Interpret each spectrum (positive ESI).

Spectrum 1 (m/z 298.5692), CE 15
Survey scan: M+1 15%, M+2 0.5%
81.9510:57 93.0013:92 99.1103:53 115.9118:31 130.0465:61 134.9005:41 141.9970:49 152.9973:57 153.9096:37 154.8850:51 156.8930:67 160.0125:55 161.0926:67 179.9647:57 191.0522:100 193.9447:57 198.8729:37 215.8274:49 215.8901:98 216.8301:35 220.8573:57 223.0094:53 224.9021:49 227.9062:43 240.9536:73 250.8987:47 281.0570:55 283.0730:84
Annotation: Likely multiply charged ion. Another ion of the same compound would help confirm this. (p = 0.90). tR 76 s.

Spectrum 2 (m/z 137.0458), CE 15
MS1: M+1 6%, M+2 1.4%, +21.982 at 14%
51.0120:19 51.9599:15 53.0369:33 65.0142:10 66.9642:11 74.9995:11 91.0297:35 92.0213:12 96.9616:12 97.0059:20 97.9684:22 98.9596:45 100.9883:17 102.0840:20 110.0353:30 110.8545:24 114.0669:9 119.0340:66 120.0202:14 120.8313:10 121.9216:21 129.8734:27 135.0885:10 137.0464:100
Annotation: Ion formula probably C5H5N4O+. Some main peaks are unassigned, so the spectrum may be mixed. tR 88 s.

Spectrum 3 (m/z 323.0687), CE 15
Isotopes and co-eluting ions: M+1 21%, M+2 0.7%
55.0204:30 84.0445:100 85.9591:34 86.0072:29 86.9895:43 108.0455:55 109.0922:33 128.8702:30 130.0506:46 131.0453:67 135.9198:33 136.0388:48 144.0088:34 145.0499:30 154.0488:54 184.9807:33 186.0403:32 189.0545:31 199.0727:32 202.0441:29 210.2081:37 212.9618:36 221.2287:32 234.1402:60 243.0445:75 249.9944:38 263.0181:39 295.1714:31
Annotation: Tentative formulas, best first: C14H15N2O5S+ 0.23. tR 112 s.

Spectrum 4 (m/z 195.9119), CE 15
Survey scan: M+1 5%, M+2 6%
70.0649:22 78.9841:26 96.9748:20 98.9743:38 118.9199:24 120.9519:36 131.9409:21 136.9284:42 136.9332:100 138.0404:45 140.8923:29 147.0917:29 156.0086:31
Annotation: Not annotated. tR 109 s.

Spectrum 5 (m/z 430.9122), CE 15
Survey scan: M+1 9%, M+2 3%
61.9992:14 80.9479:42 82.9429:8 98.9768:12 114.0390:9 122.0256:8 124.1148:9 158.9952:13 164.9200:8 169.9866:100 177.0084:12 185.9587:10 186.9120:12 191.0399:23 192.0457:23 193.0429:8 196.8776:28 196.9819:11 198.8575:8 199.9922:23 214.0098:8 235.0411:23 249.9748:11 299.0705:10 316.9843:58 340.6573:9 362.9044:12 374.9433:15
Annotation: Likely inorganic or metal-containing ion. This scan alone may not settle the call. (p = 0.66). tR 45 s.

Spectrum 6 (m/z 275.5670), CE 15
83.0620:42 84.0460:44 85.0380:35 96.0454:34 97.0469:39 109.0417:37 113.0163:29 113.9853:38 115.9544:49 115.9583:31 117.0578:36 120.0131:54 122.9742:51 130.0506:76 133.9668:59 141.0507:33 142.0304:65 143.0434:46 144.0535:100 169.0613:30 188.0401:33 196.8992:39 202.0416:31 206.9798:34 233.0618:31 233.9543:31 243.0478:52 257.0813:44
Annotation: Likely multiply charged ion. Another ion of the same compound would help confirm this. (p = 0.90). tR 66 s.

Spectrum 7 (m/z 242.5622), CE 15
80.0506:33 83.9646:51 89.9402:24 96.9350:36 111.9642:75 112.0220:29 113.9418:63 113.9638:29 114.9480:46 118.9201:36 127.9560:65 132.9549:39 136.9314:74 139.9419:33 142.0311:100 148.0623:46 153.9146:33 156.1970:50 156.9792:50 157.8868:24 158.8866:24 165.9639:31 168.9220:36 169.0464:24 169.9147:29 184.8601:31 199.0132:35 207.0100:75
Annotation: Likely multiply charged ion. Another ion of the same compound would help confirm this. (p = 0.90) The spectrum may be mixed. tR 70 s.

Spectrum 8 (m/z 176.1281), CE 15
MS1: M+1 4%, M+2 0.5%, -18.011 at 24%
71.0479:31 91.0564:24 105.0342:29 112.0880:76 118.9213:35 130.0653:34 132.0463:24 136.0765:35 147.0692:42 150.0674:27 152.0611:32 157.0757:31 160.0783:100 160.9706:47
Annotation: Not annotated. tR 53 s.

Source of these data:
Instrument: Waters SYNAPT G2-S
